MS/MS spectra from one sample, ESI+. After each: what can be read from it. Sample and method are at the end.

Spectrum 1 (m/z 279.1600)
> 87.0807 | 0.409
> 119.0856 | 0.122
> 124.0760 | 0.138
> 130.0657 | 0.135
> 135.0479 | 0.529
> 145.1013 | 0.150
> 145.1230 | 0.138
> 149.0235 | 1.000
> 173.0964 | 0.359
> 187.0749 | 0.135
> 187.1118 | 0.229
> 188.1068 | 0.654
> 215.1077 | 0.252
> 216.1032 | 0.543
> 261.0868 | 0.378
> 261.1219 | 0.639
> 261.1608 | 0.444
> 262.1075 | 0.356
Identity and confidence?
Low-mass fragments fit 145.1230 C8H17O2+, 145.1013 C11H13+, 130.0657 C9H8N+, 119.0856 C9H11+, 87.0807 C5H11O+. Observed at 3.7 min.

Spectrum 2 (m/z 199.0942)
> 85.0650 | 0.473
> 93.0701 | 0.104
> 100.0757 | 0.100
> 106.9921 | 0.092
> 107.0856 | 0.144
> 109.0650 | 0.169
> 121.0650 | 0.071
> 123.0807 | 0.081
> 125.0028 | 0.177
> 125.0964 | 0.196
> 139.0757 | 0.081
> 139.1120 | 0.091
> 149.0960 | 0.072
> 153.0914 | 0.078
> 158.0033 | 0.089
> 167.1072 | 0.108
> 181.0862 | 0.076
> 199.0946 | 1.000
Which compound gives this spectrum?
Low-mass fragments fit 85.0650 C5H9O+. Observed at 4.2 min.

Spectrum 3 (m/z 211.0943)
> 81.0701 | 0.069 C6H9+ (loss of C3H7NaO4)
> 95.0857 | 0.070 C7H11+ (loss of C2H5NaO4)
> 107.0859 | 0.133 C8H11+ (loss of CH5NaO4)
> 109.0650 | 0.089 C7H9O+ (loss of C2H7NaO3)
> 121.1014 | 0.118
> 123.0806 | 0.065 C8H11O+ (loss of CH5NaO3)
> 123.1169 | 0.206
> 125.0961 | 0.084 C8H13O+ (loss of CH3NaO3)
> 137.0605 | 0.078 C8H9O2+ (loss of CH7NaO2)
> 149.0966 | 0.072
> 151.0756 | 0.122 C9H11O2+ (loss of H5NaO2)
> 151.1118 | 0.078
> 153.0913 | 0.066 C9H13O2+ (loss of H3NaO2)
> 165.0914 | 0.118
> 169.1226 | 0.079
> 193.0864 | 0.081
> 193.1224 | 0.155
> 211.0947 | 1.000 C9H16NaO4+ precursor
What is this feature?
Ion formula probably C9H16NaO4+. The call may need more than this one scan. Observed at 4.9 min.

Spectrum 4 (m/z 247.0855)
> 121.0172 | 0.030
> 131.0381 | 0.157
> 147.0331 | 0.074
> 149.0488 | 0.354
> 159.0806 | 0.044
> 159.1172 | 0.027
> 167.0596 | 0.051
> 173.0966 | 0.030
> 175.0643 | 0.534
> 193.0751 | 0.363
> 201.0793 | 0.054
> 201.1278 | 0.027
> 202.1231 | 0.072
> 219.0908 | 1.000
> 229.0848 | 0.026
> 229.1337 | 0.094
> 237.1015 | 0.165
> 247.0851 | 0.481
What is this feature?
Probably not a sample metabolite as such: calcium adduct ion, CaC9H19O5+. Observed at 4.9 min.

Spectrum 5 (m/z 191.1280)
> 81.0450 | 0.013
> 93.0702 | 0.013
> 105.0701 | 0.027
> 107.0856 | 0.011
> 115.0755 | 1.000 C6H11O2+ (loss of C3H8O2)
> 117.0701 | 0.027
> 117.0910 | 0.029
> 123.0918 | 0.841
> 131.0857 | 0.036
> 138.0044 | 0.125
> 139.9831 | 0.014
> 145.1014 | 0.066
> 149.0968 | 0.029
> 150.1280 | 0.013
> 163.1124 | 0.026
> 167.9773 | 0.030
> 173.0965 | 0.027
> 191.1293 | 0.031 C9H19O4+ precursor
Annotation?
Ion C9H19O4+, likely [M+H]+ of C9H18O4; structure open. Observed at 5.1 min.

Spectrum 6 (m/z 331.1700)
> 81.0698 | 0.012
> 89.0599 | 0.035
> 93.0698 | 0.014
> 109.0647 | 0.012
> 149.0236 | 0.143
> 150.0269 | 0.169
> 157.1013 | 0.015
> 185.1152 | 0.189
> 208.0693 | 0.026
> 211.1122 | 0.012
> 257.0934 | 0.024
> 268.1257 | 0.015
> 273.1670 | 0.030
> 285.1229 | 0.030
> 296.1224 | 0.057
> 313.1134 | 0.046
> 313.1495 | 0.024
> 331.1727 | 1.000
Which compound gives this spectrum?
Low-mass fragments fit 157.1013 C12H13+, 109.0647 C7H9O+, 93.0698 C7H9+, 89.0599 C4H9O2+, 81.0698 C6H9+. Observed at 5.1 min.

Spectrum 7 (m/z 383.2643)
> 75.0443 | 0.855 C3H7O2+
> 97.0648 | 0.378 C6H9O+
> 99.0805 | 0.402 C6H11O+
> 113.0599 | 0.300 C6H9O2+
> 115.0752 | 0.684 C6H11O2+
> 117.0909 | 0.504 C6H13O2+
> 133.0860 | 1.000 C6H13O3+
> 173.1180 | 0.437 C9H17O3+
> 191.1279 | 0.309 C9H19O4+ (loss of C9H20O4)
> 273.1490 | 0.293
> 283.1328 | 0.284
> 301.1426 | 0.424
> 319.1541 | 0.389
> 337.1654 | 0.257
> 347.1477 | 0.426
> 348.1510 | 0.338
> 365.1596 | 0.375
> 366.1631 | 0.278
What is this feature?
Ion C18H39O8+, likely [M+H]+ of C18H38O8; structure open. Observed at 5.2 min.

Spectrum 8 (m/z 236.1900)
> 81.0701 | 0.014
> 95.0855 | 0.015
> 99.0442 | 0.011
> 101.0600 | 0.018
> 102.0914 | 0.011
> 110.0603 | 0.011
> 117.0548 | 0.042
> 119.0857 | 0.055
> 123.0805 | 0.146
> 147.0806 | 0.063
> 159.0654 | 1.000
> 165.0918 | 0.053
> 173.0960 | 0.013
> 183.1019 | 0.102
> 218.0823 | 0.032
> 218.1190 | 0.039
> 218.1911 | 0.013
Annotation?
No annotation. Observed at 5.6 min.

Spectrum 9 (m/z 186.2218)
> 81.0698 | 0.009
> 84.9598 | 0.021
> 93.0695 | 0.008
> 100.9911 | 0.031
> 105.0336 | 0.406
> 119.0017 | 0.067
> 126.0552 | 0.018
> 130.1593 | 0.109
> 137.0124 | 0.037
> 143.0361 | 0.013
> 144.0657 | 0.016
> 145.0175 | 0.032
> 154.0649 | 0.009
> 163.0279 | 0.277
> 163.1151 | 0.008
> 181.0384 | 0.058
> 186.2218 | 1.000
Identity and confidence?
Ion formula probably C12H28N+. Observed at 5.7 min.

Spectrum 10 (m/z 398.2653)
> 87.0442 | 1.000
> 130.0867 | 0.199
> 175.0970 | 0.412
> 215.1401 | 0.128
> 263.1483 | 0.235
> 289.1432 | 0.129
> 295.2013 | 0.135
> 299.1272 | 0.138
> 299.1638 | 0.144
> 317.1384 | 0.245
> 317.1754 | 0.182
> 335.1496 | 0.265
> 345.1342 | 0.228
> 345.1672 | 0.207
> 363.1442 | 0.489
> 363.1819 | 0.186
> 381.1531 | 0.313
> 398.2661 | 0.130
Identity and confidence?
Low-mass fragments fit 130.0867 C6H12NO2+, 87.0442 C4H7O2+. Observed at 5.7 min.

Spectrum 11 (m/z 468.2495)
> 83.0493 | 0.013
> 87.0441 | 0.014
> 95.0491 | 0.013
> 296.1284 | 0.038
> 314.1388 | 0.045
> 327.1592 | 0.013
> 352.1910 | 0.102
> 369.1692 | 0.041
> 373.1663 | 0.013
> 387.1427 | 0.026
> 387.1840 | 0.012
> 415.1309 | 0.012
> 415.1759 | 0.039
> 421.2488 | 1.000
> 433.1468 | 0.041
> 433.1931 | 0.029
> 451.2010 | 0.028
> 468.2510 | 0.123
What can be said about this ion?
Ion formula C26H34N3O5+; adduct and structure open. Observed at 5.8 min.

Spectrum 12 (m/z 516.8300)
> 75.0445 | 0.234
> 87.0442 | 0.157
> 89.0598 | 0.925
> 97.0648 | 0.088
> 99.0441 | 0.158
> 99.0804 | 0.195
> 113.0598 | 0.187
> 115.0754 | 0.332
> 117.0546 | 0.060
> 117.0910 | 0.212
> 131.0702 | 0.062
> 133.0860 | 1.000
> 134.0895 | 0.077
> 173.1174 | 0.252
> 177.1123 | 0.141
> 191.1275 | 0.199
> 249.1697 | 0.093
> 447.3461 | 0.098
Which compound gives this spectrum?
Low-mass fragments fit 173.1174 C9H17O3+, 133.0860 C6H13O3+, 131.0702 C6H11O3+, 117.0910 C6H13O2+, 117.0546 C5H9O3+, 115.0754 C6H11O2+, 113.0598 C6H9O2+, 99.0804 C6H11O+, 99.0441 C5H7O2+, 97.0648 C6H9O+, 89.0598 C4H9O2+, 87.0442 C4H7O2+, 75.0445 C3H7O2+. Observed at 6.3 min.

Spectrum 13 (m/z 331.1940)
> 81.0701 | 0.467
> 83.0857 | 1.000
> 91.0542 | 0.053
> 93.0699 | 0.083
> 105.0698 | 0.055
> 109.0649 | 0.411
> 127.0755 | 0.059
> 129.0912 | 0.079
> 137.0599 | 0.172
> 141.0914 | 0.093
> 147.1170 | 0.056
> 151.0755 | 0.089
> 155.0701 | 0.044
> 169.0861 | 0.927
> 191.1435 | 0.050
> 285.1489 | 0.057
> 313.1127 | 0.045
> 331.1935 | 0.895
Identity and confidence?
Tentative formulas, best first: C17H31O4S+ (91% of fragment height). Low-mass fragments fit 147.1170 C11H15+, 141.0914 C8H13O2+, 129.0912 C7H13O2+, 127.0755 C7H11O2+, 109.0649 C7H9O+, 105.0698 C8H9+, 93.0699 C7H9+, 91.0542 C7H7+, 83.0857 C6H11+, 81.0701 C6H9+. Observed at 6.4 min.

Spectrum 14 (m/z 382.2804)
> 97.0649 | 0.212 C6H9O+
> 99.0442 | 0.042 C5H7O2+
> 115.0755 | 1.000 C6H11O2+
> 117.0910 | 0.281 C6H13O2+
> 173.1172 | 0.042 C9H17O3+
> 175.1331 | 0.098 C9H19O3+
> 257.1541 | 0.039
> 273.1480 | 0.039
> 301.1433 | 0.085
> 301.1790 | 0.046
> 305.1388 | 0.034
> 319.1530 | 0.092
> 329.1377 | 0.074
> 329.1754 | 0.066
> 347.1492 | 0.125
> 347.1866 | 0.090
> 365.1596 | 0.147
> 365.1977 | 0.057
What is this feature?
Ion C18H40NO7+, likely [M+NH4]+ of C18H36O7; structure open. A better scan would help confirm this. Observed at 6.4 min.

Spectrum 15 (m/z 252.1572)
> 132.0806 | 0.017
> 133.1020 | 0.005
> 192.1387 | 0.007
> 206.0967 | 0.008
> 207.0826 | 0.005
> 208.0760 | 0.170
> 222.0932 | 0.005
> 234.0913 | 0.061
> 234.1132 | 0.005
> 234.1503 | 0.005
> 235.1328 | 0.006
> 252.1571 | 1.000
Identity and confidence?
Ion formula C12H23NNaO3+; adduct and structure open. This ion alone may not settle the call. Observed at 6.6 min.

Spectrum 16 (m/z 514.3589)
> 75.0444 | 0.102 C3H7O2+
> 87.0443 | 0.049 C4H7O2+
> 89.0598 | 0.196 C4H9O2+
> 97.0648 | 0.120 C6H9O+
> 99.0442 | 1.000 C5H7O2+
> 99.0805 | 0.091 C6H11O+
> 113.0596 | 0.079 C6H9O2+
> 115.0755 | 0.563 C6H11O2+
> 117.0544 | 0.045 C5H9O3+
> 117.0910 | 0.064 C6H13O2+
> 131.0704 | 0.085 C6H11O3+
> 133.0860 | 0.275 C6H13O3+
> 173.1176 | 0.162 C9H17O3+
> 189.1123 | 0.037
> 191.1281 | 0.041 C9H19O4+
> 231.1599 | 0.036
> 247.1543 | 0.037
> 447.3459 | 0.047
Identity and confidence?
Ion formula probably C24H52NO10+. The call may need more than this one scan. Observed at 6.7 min.

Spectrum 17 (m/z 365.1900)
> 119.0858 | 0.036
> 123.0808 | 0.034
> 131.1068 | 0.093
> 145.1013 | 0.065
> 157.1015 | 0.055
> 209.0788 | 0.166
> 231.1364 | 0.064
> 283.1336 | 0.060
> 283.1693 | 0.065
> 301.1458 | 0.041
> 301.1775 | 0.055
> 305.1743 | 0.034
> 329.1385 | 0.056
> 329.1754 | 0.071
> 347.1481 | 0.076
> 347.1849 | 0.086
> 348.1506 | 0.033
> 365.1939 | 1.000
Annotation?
Low-mass fragments fit 157.1015 C12H13+, 145.1013 C11H13+, 131.1068 C7H15O2+, 123.0808 C8H11O+, 119.0858 C9H11+. Observed at 6.7 min.

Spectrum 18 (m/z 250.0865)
> 222.0917 | 1.000 C15H12NO+ (loss of CO)
> 250.0865 | 0.838 C16H12NO2+ precursor
Identity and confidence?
Ion formula C16H12NO2+; adduct and structure open. A better scan would help confirm this. Observed at 6.8 min.
Possible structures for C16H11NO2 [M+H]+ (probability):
- 2-[(E)-prop-1-enyl]acridine-1,4-dione, CC=CC1=CC(=O)c2nc3ccccc3cc2C1=O, p=9%
- 4-(Phenylamino)naphthalene-1,2-dione, O=C1C=C(Nc2ccccc2)c2ccccc2C1=O, p=5%
- not listed, p=86%

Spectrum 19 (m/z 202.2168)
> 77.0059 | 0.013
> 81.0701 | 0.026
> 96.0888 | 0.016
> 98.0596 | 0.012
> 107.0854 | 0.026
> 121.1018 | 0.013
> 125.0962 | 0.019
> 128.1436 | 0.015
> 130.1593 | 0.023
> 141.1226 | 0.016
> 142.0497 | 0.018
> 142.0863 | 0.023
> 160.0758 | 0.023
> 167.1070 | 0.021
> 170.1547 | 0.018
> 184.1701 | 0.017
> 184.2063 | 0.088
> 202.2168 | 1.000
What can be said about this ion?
Ion formula C12H28NO+; adduct and structure open. Observed at 7.3 min.

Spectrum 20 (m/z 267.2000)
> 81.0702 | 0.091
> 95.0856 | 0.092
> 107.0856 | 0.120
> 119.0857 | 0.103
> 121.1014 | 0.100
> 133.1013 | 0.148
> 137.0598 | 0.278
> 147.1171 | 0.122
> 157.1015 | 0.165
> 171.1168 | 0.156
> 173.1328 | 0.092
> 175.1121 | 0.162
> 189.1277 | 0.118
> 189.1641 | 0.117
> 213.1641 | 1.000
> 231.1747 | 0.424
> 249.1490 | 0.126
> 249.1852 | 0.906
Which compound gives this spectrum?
Unassigned. Observed at 7.4 min.

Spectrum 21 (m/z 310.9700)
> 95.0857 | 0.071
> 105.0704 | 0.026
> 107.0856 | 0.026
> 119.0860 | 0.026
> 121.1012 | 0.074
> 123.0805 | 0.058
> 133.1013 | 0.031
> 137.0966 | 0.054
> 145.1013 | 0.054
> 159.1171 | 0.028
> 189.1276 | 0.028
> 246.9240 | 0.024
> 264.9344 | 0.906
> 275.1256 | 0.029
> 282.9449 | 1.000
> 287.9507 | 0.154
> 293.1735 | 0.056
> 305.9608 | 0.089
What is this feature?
Low-mass fragments fit 95.0857 C7H11+. Observed at 7.4 min.

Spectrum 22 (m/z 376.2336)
> 81.0699 | 0.263 C6H9+
> 85.0047 | 0.213
> 88.0759 | 0.981 C4H10NO+
> 91.0576 | 0.545
> 107.0857 | 0.287 C8H11+
> 113.0600 | 1.000 C6H9O2+
> 149.1331 | 0.408 C11H17+
> 153.0911 | 0.348 C9H13O2+
> 159.0813 | 0.225 C11H11O+
> 194.9185 | 0.269
What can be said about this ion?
Ion formula probably C18H34NO7+. This ion alone may not settle the call. Observed at 8.6 min.

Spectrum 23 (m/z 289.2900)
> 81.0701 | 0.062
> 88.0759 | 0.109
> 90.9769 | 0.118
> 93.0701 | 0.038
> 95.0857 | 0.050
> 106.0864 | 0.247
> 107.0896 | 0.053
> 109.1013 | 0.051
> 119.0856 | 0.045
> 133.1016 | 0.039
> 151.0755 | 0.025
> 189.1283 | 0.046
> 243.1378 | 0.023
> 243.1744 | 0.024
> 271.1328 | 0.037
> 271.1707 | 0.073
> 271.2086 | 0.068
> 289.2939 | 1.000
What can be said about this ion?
Low-mass fragments fit 133.1016 C10H13+, 119.0856 C9H11+, 109.1013 C8H13+, 95.0857 C7H11+, 93.0701 C7H9+, 88.0759 C4H10NO+, 81.0701 C6H9+. Observed at 8.9 min.

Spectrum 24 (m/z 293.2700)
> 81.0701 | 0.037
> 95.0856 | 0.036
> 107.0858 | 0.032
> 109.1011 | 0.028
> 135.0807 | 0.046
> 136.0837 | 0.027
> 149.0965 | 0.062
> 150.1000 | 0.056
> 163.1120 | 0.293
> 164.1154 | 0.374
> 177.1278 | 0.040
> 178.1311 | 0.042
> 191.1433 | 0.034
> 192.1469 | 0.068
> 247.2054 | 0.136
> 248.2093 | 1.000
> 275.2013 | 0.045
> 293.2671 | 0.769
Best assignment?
Unassigned. Observed at 9.2 min.

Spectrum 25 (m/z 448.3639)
> 81.0702 | 0.097 C6H9+
> 85.0652 | 0.057 C5H9O+
> 93.0699 | 0.132 C7H9+
> 95.0855 | 0.102 C7H11+
> 105.0697 | 0.063 C8H9+
> 107.0856 | 0.902 C8H11+
> 109.1013 | 0.091 C8H13+
> 111.1169 | 1.000 C8H15+
> 123.1168 | 0.098 C9H15+
> 133.1013 | 0.157 C10H13+
> 151.1120 | 0.304 C10H15O+
> 168.1385 | 0.172 C10H18NO+
> 169.1223 | 0.079 C10H17O2+
> 199.1694 | 0.507 C12H23O2+
> 200.1643 | 0.167 C11H22NO2+
> 213.1484 | 0.061 C12H21O3+
> 263.2361 | 0.090
> 430.3691 | 0.068
What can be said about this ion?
Ion formula probably C24H50NO6+. This ion alone may not settle the call. Observed at 11.1 min.

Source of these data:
Source given for the study: environmental samples
Mass spectrometer: Q Exactive
Preparation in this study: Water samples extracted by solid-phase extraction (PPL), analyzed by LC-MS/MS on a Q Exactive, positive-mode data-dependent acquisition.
Setting: coral reef, Moorea
Material: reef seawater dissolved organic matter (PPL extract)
Extract: solid-phase extraction (PPL)
Dataset: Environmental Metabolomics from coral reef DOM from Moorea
